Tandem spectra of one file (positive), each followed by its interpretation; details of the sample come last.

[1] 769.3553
197.1299  82; 201.1186  80; 217.1219  91 "C14H17O2+"; 229.1545  300; 230.1120  241 "C9H16N3O4+"; 244.1284  474 "C10H18N3O4+"; 245.1308  91; 262.1128  87 "C8H16N5O5+"; 296.1327  104; 327.1900  80
329.2234  138; 347.1231  91; 383.1938  118; 511.2407  97; 534.2202  99; 672.3029  129; 674.3409  84; 769.3523  999 "precursor"
Tentative composition C39H50N6NaO9+. This ion alone may not settle the call. Estimated probability 0.69. Retention 6.0 min.

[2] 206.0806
103.0560  185; 107.0515  66; 115.0523  175; 118.0635  433; 120.0803  386 "C8H10N+ (loss of C3H2O3)"; 121.0645  88 "C8H9O+ (loss of C3H3NO2)"; 130.0640  999 "C9H8N+ indolylmethyl (quinolinium)"; 131.0697  173; 132.0806  222 "C9H10N+ (loss of C2H2O3)"; 142.0645  177 "C10H8N+ (loss of CH2O2 + H2O)"
143.0699  293; 144.0778  164; 146.0604  162; 148.0820  125; 160.0757  104 "C10H10NO+ (loss of CH2O2)"; 170.0586  494 "C11H8NO+ (loss of 2 H2O)"; 188.0712  72; 195.0340  134
Likely Indolelactic acid, O=C(O)C(O)Cc1c[nH]c2ccccc12 (C11H11NO3, [M+H]+). Estimated probability 0.86. Retention 5.9 min.
Candidates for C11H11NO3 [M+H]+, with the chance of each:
- Indolelactic acid, O=C(O)C(O)Cc1c[nH]c2ccccc12 86%
- none of these 14%

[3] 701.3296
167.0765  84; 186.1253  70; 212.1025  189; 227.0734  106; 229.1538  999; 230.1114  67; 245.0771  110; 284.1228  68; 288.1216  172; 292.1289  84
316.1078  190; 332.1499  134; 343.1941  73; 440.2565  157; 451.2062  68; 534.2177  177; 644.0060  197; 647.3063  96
Candidate ion formulas, none certain: C40H44F3N4O4+, score 0.57. Top candidate: [M+H]+ of C40H43F3N4O4. Assuming C40H44F3N4O4+: main product ions: 647.3063 C38H42F3N2O4+, 343.1941 C13H26F3N4O3+, 288.1216 C16H18NO4+, 284.1228 C18H16F2N+, 229.1538 C11H21N2O3+. Retention 6.4 min.

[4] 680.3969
147.0744  135; 169.1329  120 "C9H17N2O+"; 183.1494  29; 187.1059  29; 197.1276  37; 203.1014  27; 223.1548  29; 227.1016  57 "C10H15N2O4+"; 229.1542  46 "C11H21N2O3+"; 241.1541  60 "C12H21N2O3+"
244.1283  999; 245.1317  157; 258.1432  24; 338.2065  137; 339.2023  27; 437.2793  24; 440.2486  78 "C20H34N5O6+"; 622.0232  23
C32H54N7O9+; most likely C32H53N7O9 as [M+H]+. No structure assigned. Estimated probability 0.81. Retention 5.7 min.

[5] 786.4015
183.1517  172; 187.1112  87 "C13H15O+"; 199.1127  129; 214.1177  84 "C9H16N3O3+"; 215.1417  122 "C15H19O+"; 217.1319  201 "C13H17N2O+"; 227.1010  326 "C10H15N2O4+"; 228.1022  138; 229.1542  145 "C11H21N2O3+"; 245.1283  82 "C14H17N2O2+"
272.1605  130; 296.1573  250; 324.1476  90 "C22H18N3+"; 326.1726  110 "C20H24NO3+"; 344.1801  999; 396.1055  97; 588.3038  180 "C34H42N3O6+ (loss of C4H14N4O5)"; 652.2955  77 "C33H42N5O9+ (loss of C5H14N2O2)"
C38H56N7O11+; most likely C38H55N7O11 as [M+H]+. No structure assigned. This scan alone may not settle the call. Estimated probability 0.75. Retention 6.0 min.

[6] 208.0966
103.0533  255 "C8H7+ (loss of C3H7NO3)"; 105.0019  61; 107.0489  101 "C7H7O+ (loss of C4H7NO2)"; 116.0628  69; 118.0645  216 "C8H8N+ (loss of C3H6O3)"; 120.0793  999 "C8H10N+ (loss of C3H4O3)"; 130.0663  82; 132.0808  65 "C9H10N+ (loss of C2H4O3)"; 143.0719  61; 144.0776  77
146.0589  53 "C9H8NO+ (loss of C2H6O2)"; 148.0849  80; 149.0619  57; 153.0805  47; 160.0783  49; 166.0874  54
C11H14NO3+; most likely C11H13NO3 as [M+H]+. No structure assigned. This scan alone may not settle the call. Estimated probability 0.93. Retention 5.9 min.

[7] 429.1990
127.0868  101 "C6H11N2O+"; 129.0639  57; 141.0645  58 "C6H9N2O2+"; 145.0617  104; 159.0757  122 "C6H11N2O3+"; 169.0636  65 "C12H9O+"; 170.0457  207; 186.0852  47; 187.0687  137; 197.1272  999 "C10H17N2O2+"
198.1322  108; 205.0811  208 "C7H13N2O5+"; 215.1374  120 "C10H19N2O3+"; 225.1236  152; 243.1346  54; 272.1586  55 "C12H22N3O4+ (loss of C6H7NO4)"; 294.1455  56; 316.1357  65
Tentative composition C18H29N4O8+. Estimated probability 0.54. Retention 5.5 min.

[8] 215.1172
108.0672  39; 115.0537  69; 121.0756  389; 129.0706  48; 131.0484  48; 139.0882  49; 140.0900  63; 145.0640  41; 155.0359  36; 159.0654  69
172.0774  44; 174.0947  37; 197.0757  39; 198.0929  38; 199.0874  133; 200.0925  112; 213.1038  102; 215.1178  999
The ion is C13H15N2O+. This scan alone may not settle the call. Retention 5.8 min.

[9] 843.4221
215.1385  8 "C10H19N2O3+"; 504.2815  8; 603.3478  62; 604.3513  20; 744.3540  67 "C35H50N7O11+ (loss of C3H10NNaO)"; 745.3582  24; 746.3660  7; 843.4229  999 "precursor"
C38H60N8NaO12+; most likely C38H60N8O12 as [M+Na]+. No structure assigned. This ion alone may not settle the call. Estimated probability 0.87. Retention 5.5 min.

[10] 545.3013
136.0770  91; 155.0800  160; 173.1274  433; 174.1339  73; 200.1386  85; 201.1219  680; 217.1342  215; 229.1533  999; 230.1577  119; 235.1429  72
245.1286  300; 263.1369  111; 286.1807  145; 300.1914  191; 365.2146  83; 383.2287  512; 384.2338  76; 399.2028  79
By mass alone: 174.1339 C6H16N5O+. Retention 5.2 min.

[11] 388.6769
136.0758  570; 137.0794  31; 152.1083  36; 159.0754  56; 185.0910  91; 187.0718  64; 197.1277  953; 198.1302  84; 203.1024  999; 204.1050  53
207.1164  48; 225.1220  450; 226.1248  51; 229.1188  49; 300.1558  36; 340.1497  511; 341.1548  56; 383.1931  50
By mass alone: 159.0754 C6H11N2O3+, 136.0758 C8H10NO+. Retention 5.8 min.

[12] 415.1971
102.0574  72; 136.0728  240; 144.0771  93; 146.0592  199 "C9H8NO+"; 152.1079  57; 159.0882  212; 170.0625  109; 171.0158  67; 184.1179  71; 188.0707  999 "C11H10NO2+"
197.1263  233; 198.1288  70; 225.1213  150 "C11H17N2O3+ (loss of C10H10N2O2)"; 227.0674  82; 254.1446  57; 256.1286  80 "C11H18N3O4+ (loss of C10H9NO)"; 260.1210  150; 269.1144  68
Tentative composition C21H27N4O5+. Estimated probability 0.61. Retention 5.7 min.

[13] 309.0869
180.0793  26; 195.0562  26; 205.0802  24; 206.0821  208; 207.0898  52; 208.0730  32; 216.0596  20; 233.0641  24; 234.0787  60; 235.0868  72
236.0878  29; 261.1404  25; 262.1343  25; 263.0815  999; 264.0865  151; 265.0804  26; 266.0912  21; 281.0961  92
The ion is C17H13N2O4+. This scan alone may not settle the call. Retention 6.3 min.

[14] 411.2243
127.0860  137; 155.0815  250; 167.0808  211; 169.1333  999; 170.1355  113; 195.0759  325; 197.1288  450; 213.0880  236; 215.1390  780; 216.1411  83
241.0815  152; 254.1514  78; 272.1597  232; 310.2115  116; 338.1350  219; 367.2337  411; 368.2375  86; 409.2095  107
Precursor loses CO2 to 367.2337. By mass alone: 169.1333 C9H17N2O+, 167.0808 C8H11N2O2+, 127.0860 C6H11N2O+. Retention 5.5 min.

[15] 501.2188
102.0543  310 "C4H8NO2+"; 129.0671  37; 130.0486  249 "C5H8NO3+"; 141.0661  66 "C6H9N2O2+"; 148.0600  280 "C5H10NO4+"; 149.0662  32; 167.0807  44 "C8H11N2O2+"; 195.0779  103 "C12H9N3+•"; 197.1276  999 "C10H17N2O2+"; 198.1313  121
213.0860  127 "C9H13N2O4+"; 225.1235  204; 226.1267  51; 241.0809  641 "C10H13N2O5+"; 242.0843  91; 245.1094  32; 259.0919  714 "C10H15N2O6+"; 260.0948  46
C21H33N4O10+; most likely C21H32N4O10 as [M+H]+. No structure assigned. Estimated probability 0.89. Retention 5.5 min.
Candidates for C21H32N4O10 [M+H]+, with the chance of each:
- CC(C)CC(NC(=O)C1CCC(=O)N1)C(=O)NC(CCC(=O)O)C(=O)NC(CCC(=O)O)C(=O)O (in silico) 8%
- CCC(C)C(NC(=O)C1CCC(=O)N1)C(=O)NC(CCC(=O)O)C(=O)NC(CCC(=O)O)C(=O)O (in silico) 7%
- none of these 85%

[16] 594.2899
149.0202  49 "C6H6NaO3+"; 167.0801  50 "C8H11N2O2+"; 211.1452  50; 213.1155  53; 217.1287  73 "C8H17N4O3+"; 229.1542  100; 244.1294  70 "C13H19NNaO2+"; 271.1302  49; 295.1596  58 "C10H23N4O6+"; 312.1587  59 "C19H22NO3+"
338.1459  203; 366.1438  63 "C20H20N3O4+"; 382.1724  60 "C19H25N3NaO4+"; 384.1523  196; 437.2108  61; 481.2054  747; 482.2085  313; 594.2896  999 "precursor"
Tentative composition C29H41N5NaO7+. This scan alone may not settle the call. Estimated probability 0.73. Retention 5.9 min.

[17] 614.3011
102.0540  166 "C4H8NO2+"; 130.0483  111; 132.1010  291 "C6H14NO2+"; 183.1457  155; 197.1276  999 "C10H17N2O2+"; 198.1302  110; 211.1424  168 "C11H19N2O2+"; 225.1237  361; 229.1521  172; 241.0814  386 "C10H13N2O5+"
243.1335  777 "C11H19N2O4+"; 244.1332  109 "C15H18NO2+"; 259.0911  490 "C10H15N2O6+"; 260.0910  116; 261.1357  527 "C15H19NO3+•"; 289.1259  216 "C13H21O7+"; 326.1719  181; 354.1613  327 "C11H24N5O8+"
Tentative composition C27H44N5O11+. This scan alone may not settle the call. Estimated probability 0.86. Retention 6.1 min.

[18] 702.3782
217.0716  40 "C10H9N4O2+"; 217.1181  56; 229.1519  95 "C9H22N2NaO3+"; 230.1156  39 "C14H16NO2+"; 244.1275  56; 245.1126  219; 283.1439  37; 431.2594  78; 556.3142  48; 574.3218  185 "C29H44N5O7+ (loss of C3H9N2NaO2)"
575.3146  48; 583.3140  42 "C25H46N5NaO9+•"; 643.9966  47; 657.3564  67 "C31H50N6NaO8+ (loss of CH3NO)"; 658.3617  57 "C31H51N6NaO8+•"; 685.3476  48 "C32H50N6NaO9+ (loss of NH3)"; 686.3651  38; 702.3790  999 "precursor"
C32H53N7NaO9+; most likely C32H53N7O9 as [M+Na]+. No structure assigned. This ion alone may not settle the call. Estimated probability 0.77. Retention 5.7 min.

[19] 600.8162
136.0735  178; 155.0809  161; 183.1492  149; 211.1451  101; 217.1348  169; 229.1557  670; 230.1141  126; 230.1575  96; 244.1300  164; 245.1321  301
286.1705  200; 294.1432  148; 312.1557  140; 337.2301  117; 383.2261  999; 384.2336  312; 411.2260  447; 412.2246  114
By mass alone: 155.0809 C7H11N2O2+. Retention 6.1 min.

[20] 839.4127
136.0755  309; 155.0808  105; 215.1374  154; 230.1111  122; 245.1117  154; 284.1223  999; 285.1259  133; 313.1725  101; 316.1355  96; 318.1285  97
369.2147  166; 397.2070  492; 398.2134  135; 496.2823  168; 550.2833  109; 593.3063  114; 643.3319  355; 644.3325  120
By mass alone: 155.0808 C7H11N2O2+, 136.0755 C8H10NO+. Retention 5.6 min.

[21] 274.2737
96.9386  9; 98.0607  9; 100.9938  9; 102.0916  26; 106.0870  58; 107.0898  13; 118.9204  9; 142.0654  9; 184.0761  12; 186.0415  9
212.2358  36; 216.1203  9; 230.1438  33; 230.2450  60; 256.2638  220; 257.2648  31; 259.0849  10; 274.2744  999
The ion is C16H36NO2+. This scan alone may not settle the call. Retention 6.1 min.

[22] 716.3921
102.0516  39; 171.1127  32; 211.1428  126 "C11H19N2O2+"; 227.1088  37; 229.1527  83 "C11H21N2O3+"; 230.1154  40 "C12H14N4O+•"; 326.2152  52; 345.1553  61; 355.1391  32; 363.1673  81
373.1535  56; 391.1615  86; 445.2806  68; 462.2262  42 "C15H33N7NaO8+"; 588.3346  158; 671.3666  72; 699.3824  33; 716.3939  999 "precursor"
Tentative composition C33H55N7NaO9+. This ion alone may not settle the call. Estimated probability 0.63. Retention 5.8 min.

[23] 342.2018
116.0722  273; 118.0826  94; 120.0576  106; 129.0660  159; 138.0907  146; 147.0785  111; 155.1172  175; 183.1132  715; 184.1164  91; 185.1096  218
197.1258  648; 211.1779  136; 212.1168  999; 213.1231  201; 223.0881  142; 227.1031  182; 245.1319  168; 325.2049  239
By mass alone: 155.1172 C8H15N2O+, 138.0907 C8H12NO+. Retention 5.2 min.

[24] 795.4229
203.1029  283 "C9H11N6+"; 213.0886  80; 225.1240  127 "C14H15N3+•"; 230.1136  999 "C10H12N7+"; 231.1154  88; 340.1495  184; 354.1655  445; 355.1706  114; 362.1312  95; 411.1864  204
439.2553  185; 459.1834  548; 467.2492  419; 468.2487  81; 566.3162  148; 711.3022  223; 736.3284  102; 780.3159  165
C36H59N8O12+; most likely C36H58N8O12 as [M+H]+. No structure assigned. This scan alone may not settle the call. Estimated probability 0.73. Retention 5.8 min.

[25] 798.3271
197.1270  23 "C10H17N2O2+"; 203.1010  29; 225.1241  18 "C14H18NaO+"; 230.1130  156; 354.1654  66; 372.1531  18; 411.1869  19; 439.2525  26; 441.1770  25; 459.1843  201
460.1901  39; 467.2503  41; 468.2517  31; 711.2963  61 "C34H43N6O11+ (loss of CH6NNaO2)"; 712.2988  28; 780.3184  35; 781.3192  18; 798.3292  999 "precursor"
Tentative composition C35H49N7NaO13+. Estimated probability 0.51. Retention 5.8 min.

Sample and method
Organism: Cutibacterium acnes
Mass spectrometer: maXis
Study design: Cutibacterium acnes and Staphylococcus aureus skin bacteria were grown alone and together in BHI medium under anaerobic conditions for several days. Culture supernatants were profiled by LC-MS/MS to find metabolites changed by coculture, alongside medium and analysis blanks.
Preparation in this study: Supernatant freeze-dried, extracted with methanol-water (4:1); UPLC C18 Kinetex 1.7 um 50x2.1 mm, maXis Q-TOF, ESI positive.
Sample: medium: BHI broth, anaerobic; time: day 7; strain: KPA171202; material: culture supernatant; treatment: monoculture; extract: methanol-water (4:1)
Title: C.acnes and S.aureus BHI coculture
MassIVE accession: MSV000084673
